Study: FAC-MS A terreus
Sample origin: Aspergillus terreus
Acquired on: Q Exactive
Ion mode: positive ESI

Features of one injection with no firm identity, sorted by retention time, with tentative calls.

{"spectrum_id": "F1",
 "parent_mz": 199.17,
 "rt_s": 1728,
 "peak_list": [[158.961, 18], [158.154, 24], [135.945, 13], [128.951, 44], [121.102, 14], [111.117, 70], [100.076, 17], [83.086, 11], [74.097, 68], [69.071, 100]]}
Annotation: By mass alone: 158.154 C9H20NO+, 111.117 C8H15+. No formula scored well. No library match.

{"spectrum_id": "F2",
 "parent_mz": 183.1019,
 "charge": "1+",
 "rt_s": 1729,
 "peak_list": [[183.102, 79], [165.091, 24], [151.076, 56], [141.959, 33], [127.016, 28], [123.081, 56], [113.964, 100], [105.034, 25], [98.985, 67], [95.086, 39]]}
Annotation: By mass alone: 123.081 C8H11O+, 95.086 C7H11+. No formula scored well. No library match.

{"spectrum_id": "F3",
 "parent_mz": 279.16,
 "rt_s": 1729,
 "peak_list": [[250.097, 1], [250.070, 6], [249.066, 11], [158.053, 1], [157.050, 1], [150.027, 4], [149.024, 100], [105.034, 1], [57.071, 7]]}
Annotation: No formula scored well. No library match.

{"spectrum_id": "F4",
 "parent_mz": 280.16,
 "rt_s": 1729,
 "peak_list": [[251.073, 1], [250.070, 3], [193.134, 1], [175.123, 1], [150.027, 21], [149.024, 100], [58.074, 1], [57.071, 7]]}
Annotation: No formula scored well. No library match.

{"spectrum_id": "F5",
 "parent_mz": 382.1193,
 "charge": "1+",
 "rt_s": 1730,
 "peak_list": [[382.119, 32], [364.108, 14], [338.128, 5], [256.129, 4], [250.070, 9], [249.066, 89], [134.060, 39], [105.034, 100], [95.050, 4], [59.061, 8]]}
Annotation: No formula scored well. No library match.

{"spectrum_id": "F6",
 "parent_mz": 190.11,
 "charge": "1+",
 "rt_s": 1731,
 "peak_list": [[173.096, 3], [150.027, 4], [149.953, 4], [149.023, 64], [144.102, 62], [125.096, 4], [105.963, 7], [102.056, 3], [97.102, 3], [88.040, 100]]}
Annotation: By mass alone: 88.040 C3H6NO2+. No formula scored well. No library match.

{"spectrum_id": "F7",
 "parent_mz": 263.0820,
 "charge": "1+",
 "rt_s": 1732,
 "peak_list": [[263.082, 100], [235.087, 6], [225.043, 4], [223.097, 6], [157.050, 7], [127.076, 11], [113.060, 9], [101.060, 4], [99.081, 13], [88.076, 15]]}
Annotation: By mass alone: 99.081 C6H11O+. No formula scored well. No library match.

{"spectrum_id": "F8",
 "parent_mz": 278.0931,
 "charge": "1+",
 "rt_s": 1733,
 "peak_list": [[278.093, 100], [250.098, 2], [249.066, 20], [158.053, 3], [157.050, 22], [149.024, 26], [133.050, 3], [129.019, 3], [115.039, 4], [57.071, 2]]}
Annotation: No formula scored well. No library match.

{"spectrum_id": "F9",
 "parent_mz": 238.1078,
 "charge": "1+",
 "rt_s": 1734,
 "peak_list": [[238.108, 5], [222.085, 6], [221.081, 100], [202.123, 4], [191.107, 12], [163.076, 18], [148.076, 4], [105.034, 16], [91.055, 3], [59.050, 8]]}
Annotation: No formula scored well. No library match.

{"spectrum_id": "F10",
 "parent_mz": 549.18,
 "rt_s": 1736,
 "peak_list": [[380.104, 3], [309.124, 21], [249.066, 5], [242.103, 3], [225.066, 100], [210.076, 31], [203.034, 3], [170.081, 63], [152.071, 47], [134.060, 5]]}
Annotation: By mass alone: 170.081 C8H12NO3+, 152.071 C8H10NO2+. No formula scored well. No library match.

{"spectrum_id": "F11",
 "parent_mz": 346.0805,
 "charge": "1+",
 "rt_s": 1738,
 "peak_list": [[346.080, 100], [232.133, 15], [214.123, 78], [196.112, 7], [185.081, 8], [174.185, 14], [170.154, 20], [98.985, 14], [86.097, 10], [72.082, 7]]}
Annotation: No formula scored well. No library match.

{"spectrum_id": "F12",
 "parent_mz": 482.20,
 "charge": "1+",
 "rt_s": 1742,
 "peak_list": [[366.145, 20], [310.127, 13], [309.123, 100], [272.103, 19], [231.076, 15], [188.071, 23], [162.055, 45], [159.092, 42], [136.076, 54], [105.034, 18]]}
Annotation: By mass alone: 159.092 C10H11N2+, 136.076 C8H10NO+. Possible markers: 159.092 (tryptophan immonium), 136.076 (tyrosine immonium). No formula scored well. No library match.

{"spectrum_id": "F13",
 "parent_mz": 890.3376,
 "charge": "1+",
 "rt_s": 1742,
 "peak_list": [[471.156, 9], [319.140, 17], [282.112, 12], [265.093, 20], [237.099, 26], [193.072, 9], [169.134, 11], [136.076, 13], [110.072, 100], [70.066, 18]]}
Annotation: By mass alone: 169.134 C9H17N2O+, 136.076 C8H10NO+, 110.072 C5H8N3+. Possible markers: 110.072 (histidine immonium). No formula scored well. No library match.

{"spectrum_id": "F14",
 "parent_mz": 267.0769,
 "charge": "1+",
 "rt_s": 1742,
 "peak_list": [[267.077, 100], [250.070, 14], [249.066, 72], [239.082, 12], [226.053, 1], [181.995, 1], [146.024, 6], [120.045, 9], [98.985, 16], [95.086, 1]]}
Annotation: No formula scored well. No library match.

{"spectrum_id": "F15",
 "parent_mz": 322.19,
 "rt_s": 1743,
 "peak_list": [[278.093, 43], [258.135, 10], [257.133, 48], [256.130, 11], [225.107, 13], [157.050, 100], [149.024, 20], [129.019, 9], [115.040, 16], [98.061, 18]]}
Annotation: By mass alone: 115.040 C5H7O3+, 98.061 C5H8NO+. No formula scored well. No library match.

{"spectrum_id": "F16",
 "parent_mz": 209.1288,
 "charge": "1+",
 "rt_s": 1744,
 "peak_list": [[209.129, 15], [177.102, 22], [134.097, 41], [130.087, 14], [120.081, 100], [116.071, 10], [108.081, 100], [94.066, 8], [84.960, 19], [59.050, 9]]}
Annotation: By mass alone: 134.097 C9H12N+, 130.087 C6H12NO2+, 120.081 C8H10N+, 116.071 C5H10NO2+, 108.081 C7H10N+, 94.066 C6H8N+. Possible markers: 120.081 (phenylalanine immonium). No formula scored well. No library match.

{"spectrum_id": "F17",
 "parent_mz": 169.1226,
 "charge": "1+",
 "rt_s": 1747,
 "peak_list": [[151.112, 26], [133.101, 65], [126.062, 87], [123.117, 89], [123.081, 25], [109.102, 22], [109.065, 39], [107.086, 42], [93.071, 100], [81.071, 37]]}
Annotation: By mass alone: 151.112 C10H15O+, 123.117 C9H15+, 123.081 C8H11O+, 109.102 C8H13+, 109.065 C7H9O+, 107.086 C8H11+, 93.071 C7H9+. No formula scored well. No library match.

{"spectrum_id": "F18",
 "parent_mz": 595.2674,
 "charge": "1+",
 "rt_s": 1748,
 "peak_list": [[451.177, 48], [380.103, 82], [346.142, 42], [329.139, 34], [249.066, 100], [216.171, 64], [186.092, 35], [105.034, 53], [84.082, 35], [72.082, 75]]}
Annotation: No formula scored well. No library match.

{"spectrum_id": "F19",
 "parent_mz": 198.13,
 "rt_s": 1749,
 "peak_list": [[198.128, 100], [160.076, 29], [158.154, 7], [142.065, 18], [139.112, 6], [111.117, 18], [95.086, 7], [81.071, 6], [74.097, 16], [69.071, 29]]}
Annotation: By mass alone: 111.117 C8H15+, 95.086 C7H11+. No formula scored well. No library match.

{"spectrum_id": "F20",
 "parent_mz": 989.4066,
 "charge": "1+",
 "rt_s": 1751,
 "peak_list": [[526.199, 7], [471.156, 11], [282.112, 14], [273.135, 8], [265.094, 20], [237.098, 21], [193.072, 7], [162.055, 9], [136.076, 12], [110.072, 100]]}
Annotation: By mass alone: 136.076 C8H10NO+, 110.072 C5H8N3+. Possible markers: 110.072 (histidine immonium). No formula scored well. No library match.

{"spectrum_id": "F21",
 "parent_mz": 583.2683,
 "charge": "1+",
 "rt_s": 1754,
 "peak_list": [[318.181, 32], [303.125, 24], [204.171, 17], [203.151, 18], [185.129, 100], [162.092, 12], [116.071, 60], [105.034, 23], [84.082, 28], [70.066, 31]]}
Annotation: By mass alone: 116.071 C5H10NO2+. No formula scored well. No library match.

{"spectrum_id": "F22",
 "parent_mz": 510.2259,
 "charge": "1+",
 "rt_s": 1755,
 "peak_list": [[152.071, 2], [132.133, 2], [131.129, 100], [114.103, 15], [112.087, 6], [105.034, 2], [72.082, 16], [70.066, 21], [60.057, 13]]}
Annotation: By mass alone: 131.129 C5H15N4+, 114.103 C5H12N3+, 112.087 C5H10N3+. No formula scored well. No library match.

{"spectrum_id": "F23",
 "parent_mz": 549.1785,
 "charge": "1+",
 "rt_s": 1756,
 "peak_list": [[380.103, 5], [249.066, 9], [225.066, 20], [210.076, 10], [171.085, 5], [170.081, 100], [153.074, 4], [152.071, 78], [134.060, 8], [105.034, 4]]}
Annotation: By mass alone: 170.081 C8H12NO3+, 152.071 C8H10NO2+. No formula scored well. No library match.

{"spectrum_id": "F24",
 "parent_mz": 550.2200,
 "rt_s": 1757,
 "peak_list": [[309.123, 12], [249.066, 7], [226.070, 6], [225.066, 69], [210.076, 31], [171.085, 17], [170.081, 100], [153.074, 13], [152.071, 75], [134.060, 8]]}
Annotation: By mass alone: 170.081 C8H12NO3+, 152.071 C8H10NO2+. No formula scored well. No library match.

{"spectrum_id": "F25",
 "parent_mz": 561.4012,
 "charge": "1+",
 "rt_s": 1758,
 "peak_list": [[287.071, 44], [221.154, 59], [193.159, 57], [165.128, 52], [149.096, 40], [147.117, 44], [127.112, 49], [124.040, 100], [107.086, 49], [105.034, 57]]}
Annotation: By mass alone: 165.128 C11H17O+, 149.096 C10H13O+, 147.117 C11H15+, 127.112 C8H15O+, 124.040 C6H6NO2+, 107.086 C8H11+. No formula scored well. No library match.

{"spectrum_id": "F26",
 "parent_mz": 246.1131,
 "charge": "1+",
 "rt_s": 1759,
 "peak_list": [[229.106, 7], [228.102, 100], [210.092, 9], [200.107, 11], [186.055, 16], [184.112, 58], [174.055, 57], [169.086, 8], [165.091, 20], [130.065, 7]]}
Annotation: By mass alone: 130.065 C9H8N+. No formula scored well. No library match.

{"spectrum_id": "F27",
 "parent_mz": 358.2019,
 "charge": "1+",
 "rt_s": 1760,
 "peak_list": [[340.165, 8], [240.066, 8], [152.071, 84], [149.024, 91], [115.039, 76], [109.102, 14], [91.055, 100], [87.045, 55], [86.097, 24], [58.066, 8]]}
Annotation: By mass alone: 152.071 C8H10NO2+, 115.039 C5H7O3+, 109.102 C8H13+, 91.055 C7H7+, 87.045 C4H7O2+. Possible markers: 91.055 (benzyl or tropylium). No formula scored well. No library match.

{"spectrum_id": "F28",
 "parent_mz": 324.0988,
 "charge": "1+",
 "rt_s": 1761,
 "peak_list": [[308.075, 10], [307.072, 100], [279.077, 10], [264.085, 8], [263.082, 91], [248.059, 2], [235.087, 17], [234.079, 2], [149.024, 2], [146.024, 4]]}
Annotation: No formula scored well. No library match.

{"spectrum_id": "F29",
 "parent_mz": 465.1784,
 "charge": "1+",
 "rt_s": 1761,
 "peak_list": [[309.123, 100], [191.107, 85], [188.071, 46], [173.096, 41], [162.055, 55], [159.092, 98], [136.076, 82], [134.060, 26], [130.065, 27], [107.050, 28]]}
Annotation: By mass alone: 159.092 C10H11N2+, 136.076 C8H10NO+, 130.065 C9H8N+, 107.050 C7H7O+. Possible markers: 159.092 (tryptophan immonium), 136.076 (tyrosine immonium), 130.065 (indole methylene). No formula scored well. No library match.

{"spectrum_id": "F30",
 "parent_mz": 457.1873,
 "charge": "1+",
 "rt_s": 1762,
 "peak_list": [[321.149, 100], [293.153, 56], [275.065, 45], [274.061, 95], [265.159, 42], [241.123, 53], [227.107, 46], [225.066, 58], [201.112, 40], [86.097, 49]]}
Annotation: No formula scored well. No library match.
